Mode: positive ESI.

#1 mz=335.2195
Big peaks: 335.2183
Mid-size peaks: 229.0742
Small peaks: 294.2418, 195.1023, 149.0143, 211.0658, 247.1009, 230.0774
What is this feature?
Tentative composition C18H32NaO4+. A better scan would help confirm this. It comes off at 381 s.

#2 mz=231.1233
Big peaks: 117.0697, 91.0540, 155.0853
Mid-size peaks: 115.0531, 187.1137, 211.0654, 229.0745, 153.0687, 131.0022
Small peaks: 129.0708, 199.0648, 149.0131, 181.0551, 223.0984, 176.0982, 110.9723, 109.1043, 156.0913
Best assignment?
Low-mass fragments fit 155.0853 C12H11+. No confident formula. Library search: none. It comes off at 333 s.

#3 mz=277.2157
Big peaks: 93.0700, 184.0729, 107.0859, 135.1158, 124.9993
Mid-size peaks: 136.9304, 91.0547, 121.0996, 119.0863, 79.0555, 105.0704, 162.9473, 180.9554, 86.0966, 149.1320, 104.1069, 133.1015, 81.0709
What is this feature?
Low-mass fragments fit 149.1320 C11H17+, 133.1015 C10H13+, 107.0859 C8H11+, 105.0704 C8H9+, 93.0700 C7H9+, 91.0547 C7H7+, 86.0966 C5H12N+. Commonly read as 91.0547 (benzyl or tropylium), though other structures fit. No confident formula. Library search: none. It comes off at 402 s.

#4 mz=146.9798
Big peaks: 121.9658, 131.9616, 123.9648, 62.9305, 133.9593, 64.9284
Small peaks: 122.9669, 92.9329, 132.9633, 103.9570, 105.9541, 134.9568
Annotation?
Reads as inorganic or metal-containing ion. It comes off at 537 s.

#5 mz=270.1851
Big peaks: 214.1579 [C15H20N+ (loss of C3H4O)]
Mid-size peaks: 172.1114 [C12H14N+ (loss of C6H10O)], 144.0811 [C10H10N+], 215.1625, 212.1444, 186.1286
Small peaks: 156.0802 [C11H10N+], 185.1162, 173.1155, 184.1166, 171.1028, 143.0732
What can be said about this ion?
Ion C18H24NO+, likely [M+H]+ of C18H23NO; structure open. It comes off at 455 s.

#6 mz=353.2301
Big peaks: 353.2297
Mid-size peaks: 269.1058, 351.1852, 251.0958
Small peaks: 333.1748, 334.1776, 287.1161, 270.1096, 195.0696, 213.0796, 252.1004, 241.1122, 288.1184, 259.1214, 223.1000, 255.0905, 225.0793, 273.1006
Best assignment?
Tentative composition C18H34NaO5+. It comes off at 312 s.

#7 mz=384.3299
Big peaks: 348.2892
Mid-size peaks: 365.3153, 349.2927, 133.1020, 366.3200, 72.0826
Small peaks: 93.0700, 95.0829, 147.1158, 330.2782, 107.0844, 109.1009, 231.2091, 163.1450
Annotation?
Tentative composition C22H43N2O3+. What was isolated is the M+1 isotope of that ion. It comes off at 324 s.

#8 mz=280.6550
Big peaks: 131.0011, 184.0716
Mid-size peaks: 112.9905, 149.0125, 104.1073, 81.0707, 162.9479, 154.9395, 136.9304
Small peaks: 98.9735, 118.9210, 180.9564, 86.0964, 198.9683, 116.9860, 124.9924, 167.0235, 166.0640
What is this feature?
Reads as inorganic or metal-containing ion. A better scan would help confirm this. It comes off at 432 s.

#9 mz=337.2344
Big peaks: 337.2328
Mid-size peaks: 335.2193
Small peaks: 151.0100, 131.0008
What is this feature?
Tentative composition C18H34NaO4+. It comes off at 382 s.

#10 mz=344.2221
Big peaks: 135.0430 [C8H7O2+]
Mid-size peaks: 344.2232 [precursor], 112.0765 [C6H10NO+]
Small peaks: 149.0616, 222.1868, 136.0483, 154.1227 [C9H16NO+], 131.0025, 149.0112
What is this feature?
[M+H]+ of C21H29NO3; best candidate, uncertain: Piperolein B, O=C(CCCCCCC=Cc1ccc2c(c1)OCO2)N1CCCCC1. A better scan would help confirm this. It comes off at 443 s.
Structure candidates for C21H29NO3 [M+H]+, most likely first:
- Piperolein B, O=C(CCCCCCC=Cc1ccc2c(c1)OCO2)N1CCCCC1 0.53
- something else 0.47

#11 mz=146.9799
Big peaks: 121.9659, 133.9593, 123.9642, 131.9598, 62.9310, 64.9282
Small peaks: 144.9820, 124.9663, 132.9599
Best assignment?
Reads as inorganic or metal-containing ion. It comes off at 503 s.

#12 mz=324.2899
Big peaks: 95.0857 [C7H11+], 306.2783 [C20H36NO+ (loss of H2O)], 81.0706 [C6H9+], 109.1014 [C8H13+]
Mid-size peaks: 307.2660, 93.0704 [C7H9+], 79.0554, 107.0854 [C8H11+], 119.0860 [C9H11+], 133.0992, 105.0697 [C8H9+], 62.0617, 91.0535 [C7H7+], 123.1183, 67.0550 [C5H7+], 147.1174 [C11H15+], 121.1009 [C9H13+], 263.2352
Annotation?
Ion C20H38NO2+, likely [M+H]+ of C20H37NO2; structure open. It comes off at 462 s.

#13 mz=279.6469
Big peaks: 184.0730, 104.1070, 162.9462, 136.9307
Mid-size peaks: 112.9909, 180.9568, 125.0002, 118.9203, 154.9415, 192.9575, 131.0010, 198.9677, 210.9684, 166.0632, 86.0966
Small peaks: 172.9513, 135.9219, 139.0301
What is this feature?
Reads as inorganic or metal-containing ion. A better scan would help confirm this. It comes off at 409 s.

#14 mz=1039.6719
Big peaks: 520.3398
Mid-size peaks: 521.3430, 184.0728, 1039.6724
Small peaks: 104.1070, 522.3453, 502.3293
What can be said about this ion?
Tentative composition C52H101N2O14P2+. Some main peaks are unassigned, so the spectrum may be mixed. It comes off at 409 s.

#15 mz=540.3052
Big peaks: 481.2322 [C23H39NaO7P+ (loss of C3H9N)]
Mid-size peaks: 104.1060 [C5H14NO+], 482.2342, 146.9806, 540.3033 [precursor], 335.2592
Small peaks: 184.0719, 86.0970 [C5H12N+], 105.1103, 317.1778, 453.1665, 500.3179, 483.2376, 357.2439, 508.2654, 537.3021
Best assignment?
Likely the lipid LPC 18:3 (C26H48NO7P, [M+Na]+). A better scan would help confirm this. It comes off at 391 s.

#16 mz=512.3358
Big peaks: 184.0736 [C5H15NO4P+]
Mid-size peaks: 104.1067 [C5H14NO+], 512.3337 [precursor]
Small peaks: 86.0968 [C5H12N+], 185.0802 [C9H13O4+], 124.9988, 311.2511, 494.3261
Annotation?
A weak lead: LPC 16:0;O, C24H50NO8P, [M+H]+. It comes off at 353 s.

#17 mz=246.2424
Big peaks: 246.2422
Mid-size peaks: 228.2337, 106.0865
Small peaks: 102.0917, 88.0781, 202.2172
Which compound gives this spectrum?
The ion is C14H32NO2+. It comes off at 303 s.

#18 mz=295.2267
Big peaks: 151.1109 [C10H15O+], 165.1269 [C11H17O+], 81.0342 [C5H5O+], 95.0488 [C6H7O+], 133.1012 [C10H13+], 105.0703 [C8H9+], 277.2148
Mid-size peaks: 81.0708 [C6H9+], 91.0545 [C7H7+], 93.0702 [C7H9+], 147.1150, 119.0862 [C9H11+], 109.0644 [C7H9O+], 79.0555, 95.0855 [C7H11+], 107.0856 [C8H11+], 161.1325 [C12H17+], 109.0997
Best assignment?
A weak lead: FA 18:3;O, C18H30O3, [M+H]+. It comes off at 438 s.

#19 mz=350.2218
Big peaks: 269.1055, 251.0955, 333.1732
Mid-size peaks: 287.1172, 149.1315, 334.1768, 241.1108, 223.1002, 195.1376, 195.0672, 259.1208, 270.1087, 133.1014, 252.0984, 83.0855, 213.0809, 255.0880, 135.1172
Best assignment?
Low-mass fragments fit 135.1172 C10H15+, 133.1014 C10H13+, 83.0855 C6H11+. No confident formula. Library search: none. It comes off at 311 s.

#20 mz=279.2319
Big peaks: 95.0858 [C7H11+], 81.0704 [C6H9+]
Mid-size peaks: 109.1015 [C8H13+], 67.0554, 107.0854 [C8H11+], 93.0702 [C7H9+], 131.0860 [C10H11+], 135.1162 [C10H15+], 121.1009 [C9H13+], 79.0548 [C6H7+], 123.1169 [C9H15+], 173.1320
Small peaks: 145.1001 [C11H13+], 149.1330 [C11H17+], 91.0547 [C7H7+], 137.1320 [C10H17+], 159.1161, 133.1009 [C10H13+]
Annotation?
Likely the lipid FA 18:3 (C18H30O2, [M+H]+). It comes off at 425 s.

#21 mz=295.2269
Big peaks: 151.1111 [C10H15O+], 147.1155, 277.2157 [C18H29O2+ (loss of H2O)], 105.0699 [C8H9+], 165.1275 [C11H17O+], 163.1112 [C11H15O+]
Mid-size peaks: 95.0854 [C7H11+], 81.0706 [C6H9+], 133.1001 [C10H13+], 93.0700 [C7H9+], 107.0861 [C8H11+], 91.0542 [C7H7+], 119.0840, 161.1327 [C12H17+], 135.1161 [C10H15+], 123.1158 [C9H15+], 125.0958 [C8H13O+], 109.1012 [C8H13+]
Best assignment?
A weak lead: FA 18:3;O, C18H30O3, [M+H]+. A better scan would help confirm this. It comes off at 311 s.

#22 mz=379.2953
Big peaks: 344.2582 [C22H34NO2+ (loss of H2O + NH3)], 361.2844 [C22H37N2O2+ (loss of H2O)]
Mid-size peaks: 147.0798 [C10H11O+], 273.1843, 245.1898 [C17H25O+], 163.0747 [C10H11O2+], 175.0754 [C11H11O2+], 175.1122 [C12H15O+], 151.0744 [C9H11O2+], 345.2616, 227.1794, 161.0946, 362.2866, 255.1731, 203.1057 [C13H15O2+], 135.0800 [C9H11O+], 189.1280 [C13H17O+], 290.2135
What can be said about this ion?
Ion C22H39N2O3+, likely [M+H]+ of C22H38N2O3; structure open. It comes off at 320 s.

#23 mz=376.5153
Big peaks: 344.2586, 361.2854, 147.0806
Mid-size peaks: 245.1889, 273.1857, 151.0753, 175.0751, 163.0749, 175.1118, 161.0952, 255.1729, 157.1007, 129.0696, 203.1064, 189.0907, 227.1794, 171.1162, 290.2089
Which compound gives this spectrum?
Low-mass fragments fit 171.1162 C13H15+, 157.1007 C12H13+, 129.0696 C10H9+. No confident formula. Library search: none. It comes off at 321 s.

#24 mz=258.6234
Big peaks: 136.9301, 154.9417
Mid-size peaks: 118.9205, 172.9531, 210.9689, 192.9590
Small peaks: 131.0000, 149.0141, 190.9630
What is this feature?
Reads as inorganic or metal-containing ion. It comes off at 406 s.

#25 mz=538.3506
Big peaks: 184.0730 [C5H15NO4P+]
Mid-size peaks: 538.3502 [precursor], 104.1068 [C5H14NO+]
Small peaks: 520.3387 [C26H51NO7P+ (loss of H2O)], 124.9999 [C2H6O4P+], 185.0751
What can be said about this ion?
Likely the lipid LPC 18:1;O (C26H52NO8P, [M+H]+). It comes off at 353 s.

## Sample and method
Source given for the study: food metagenome
Acquired on: maXis
Study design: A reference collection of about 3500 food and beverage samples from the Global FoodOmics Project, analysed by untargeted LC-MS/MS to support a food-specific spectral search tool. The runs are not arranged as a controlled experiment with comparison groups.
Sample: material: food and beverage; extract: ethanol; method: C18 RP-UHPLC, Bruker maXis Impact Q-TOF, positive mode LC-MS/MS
Study: Global Foodomics dataset 3500
Tags: food
Repository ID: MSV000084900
